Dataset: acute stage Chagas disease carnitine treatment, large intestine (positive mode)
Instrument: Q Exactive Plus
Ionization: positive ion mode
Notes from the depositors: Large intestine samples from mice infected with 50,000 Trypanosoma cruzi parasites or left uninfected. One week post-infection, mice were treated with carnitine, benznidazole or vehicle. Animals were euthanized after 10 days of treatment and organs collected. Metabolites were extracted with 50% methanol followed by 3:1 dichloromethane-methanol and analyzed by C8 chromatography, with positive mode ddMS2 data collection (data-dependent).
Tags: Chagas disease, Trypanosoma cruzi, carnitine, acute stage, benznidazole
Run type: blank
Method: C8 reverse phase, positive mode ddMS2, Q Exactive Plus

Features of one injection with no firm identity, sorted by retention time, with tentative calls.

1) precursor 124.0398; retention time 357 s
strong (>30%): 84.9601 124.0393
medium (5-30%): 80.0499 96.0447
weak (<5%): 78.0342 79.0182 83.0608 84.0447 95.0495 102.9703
Composition C6H6NO2+; not identified further.

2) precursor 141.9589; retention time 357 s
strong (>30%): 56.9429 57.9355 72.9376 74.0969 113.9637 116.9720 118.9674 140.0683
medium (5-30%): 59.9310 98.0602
Likely inorganic or metal-containing ion.

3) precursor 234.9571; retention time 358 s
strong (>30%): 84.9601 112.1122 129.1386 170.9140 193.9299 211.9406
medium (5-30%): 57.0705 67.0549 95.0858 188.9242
Likely inorganic or metal-containing ion. A better scan would help confirm this.
